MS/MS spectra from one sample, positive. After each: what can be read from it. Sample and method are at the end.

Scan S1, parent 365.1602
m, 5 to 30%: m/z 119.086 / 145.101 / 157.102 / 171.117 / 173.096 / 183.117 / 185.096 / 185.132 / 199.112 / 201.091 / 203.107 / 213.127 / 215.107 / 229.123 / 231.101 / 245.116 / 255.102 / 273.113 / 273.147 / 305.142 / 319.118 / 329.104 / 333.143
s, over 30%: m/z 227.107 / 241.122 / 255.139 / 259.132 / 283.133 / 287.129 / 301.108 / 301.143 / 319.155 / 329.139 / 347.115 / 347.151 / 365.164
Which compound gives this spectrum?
Low-mass fragments fit 171.117 C13H15+, 119.086 C9H11+. No confident formula. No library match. RT = 4.8 min

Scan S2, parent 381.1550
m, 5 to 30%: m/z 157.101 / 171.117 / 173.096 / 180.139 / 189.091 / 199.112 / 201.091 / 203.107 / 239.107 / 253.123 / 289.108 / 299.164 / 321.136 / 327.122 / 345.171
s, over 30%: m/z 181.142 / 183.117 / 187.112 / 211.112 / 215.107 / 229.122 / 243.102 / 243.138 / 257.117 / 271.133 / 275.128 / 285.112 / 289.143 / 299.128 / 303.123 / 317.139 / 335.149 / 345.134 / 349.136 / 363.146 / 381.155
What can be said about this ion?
Low-mass fragments fit 171.117 C13H15+. No confident formula. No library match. RT = 4.9 min

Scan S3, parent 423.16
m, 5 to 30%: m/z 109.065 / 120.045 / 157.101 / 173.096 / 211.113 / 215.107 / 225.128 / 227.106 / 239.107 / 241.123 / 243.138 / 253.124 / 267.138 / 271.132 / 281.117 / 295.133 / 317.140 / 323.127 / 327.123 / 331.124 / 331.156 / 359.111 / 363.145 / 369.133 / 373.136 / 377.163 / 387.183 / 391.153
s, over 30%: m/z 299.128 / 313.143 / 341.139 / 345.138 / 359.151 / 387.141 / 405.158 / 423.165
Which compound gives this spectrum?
Reads as calcium adduct ion (CaC16H33NO7S+). A better scan would help confirm this. RT = 4.9 min

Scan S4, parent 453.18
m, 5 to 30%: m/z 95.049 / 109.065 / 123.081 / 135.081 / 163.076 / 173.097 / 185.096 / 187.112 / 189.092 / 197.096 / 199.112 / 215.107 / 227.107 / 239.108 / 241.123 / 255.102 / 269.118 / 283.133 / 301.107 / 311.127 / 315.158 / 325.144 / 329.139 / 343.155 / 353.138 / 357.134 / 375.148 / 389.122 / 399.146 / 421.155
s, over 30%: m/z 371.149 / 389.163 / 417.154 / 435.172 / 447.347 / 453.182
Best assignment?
Reads as calcium adduct ion (CaC18H36NO7Cl+). RT = 4.9 min

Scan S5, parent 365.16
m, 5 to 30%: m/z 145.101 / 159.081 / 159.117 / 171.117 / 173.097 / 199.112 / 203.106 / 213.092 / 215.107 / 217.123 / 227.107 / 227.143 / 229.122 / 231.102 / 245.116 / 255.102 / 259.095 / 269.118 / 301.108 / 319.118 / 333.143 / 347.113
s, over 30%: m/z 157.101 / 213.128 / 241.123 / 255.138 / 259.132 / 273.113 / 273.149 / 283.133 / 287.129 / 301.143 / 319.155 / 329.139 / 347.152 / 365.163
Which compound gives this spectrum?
Low-mass fragments fit 171.117 C13H15+, 159.117 C12H15+. No confident formula. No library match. RT = 4.9 min

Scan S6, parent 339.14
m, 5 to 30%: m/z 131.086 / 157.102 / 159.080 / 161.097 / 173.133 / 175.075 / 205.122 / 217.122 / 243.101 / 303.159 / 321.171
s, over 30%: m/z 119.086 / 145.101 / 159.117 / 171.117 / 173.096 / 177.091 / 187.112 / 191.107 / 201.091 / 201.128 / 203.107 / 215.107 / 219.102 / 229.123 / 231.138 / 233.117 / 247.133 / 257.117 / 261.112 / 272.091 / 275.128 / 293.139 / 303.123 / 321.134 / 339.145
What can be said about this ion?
Reads as calcium adduct ion (CaC17H28O2Cl+). RT = 4.9 min

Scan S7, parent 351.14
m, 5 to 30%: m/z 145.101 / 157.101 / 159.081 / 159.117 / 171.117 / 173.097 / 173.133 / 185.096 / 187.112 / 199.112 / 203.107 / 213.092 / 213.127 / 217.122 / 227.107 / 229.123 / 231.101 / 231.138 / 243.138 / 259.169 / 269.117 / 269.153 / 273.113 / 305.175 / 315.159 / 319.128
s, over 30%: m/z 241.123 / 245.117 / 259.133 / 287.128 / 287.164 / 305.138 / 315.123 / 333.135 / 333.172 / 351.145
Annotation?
Reads as calcium adduct ion (CaC18H28O2Cl+). RT = 5.0 min

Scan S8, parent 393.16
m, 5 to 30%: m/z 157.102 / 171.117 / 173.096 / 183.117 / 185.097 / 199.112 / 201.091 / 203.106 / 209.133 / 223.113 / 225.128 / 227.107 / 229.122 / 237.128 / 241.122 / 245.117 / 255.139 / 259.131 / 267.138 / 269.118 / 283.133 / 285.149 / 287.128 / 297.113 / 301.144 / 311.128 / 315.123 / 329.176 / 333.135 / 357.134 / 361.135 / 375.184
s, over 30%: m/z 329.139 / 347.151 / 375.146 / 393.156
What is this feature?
Reads as calcium adduct ion (CaC16H32NO5Cl+). RT = 5.0 min

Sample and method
Source given for the study: environmental samples
Instrument: Q Exactive
This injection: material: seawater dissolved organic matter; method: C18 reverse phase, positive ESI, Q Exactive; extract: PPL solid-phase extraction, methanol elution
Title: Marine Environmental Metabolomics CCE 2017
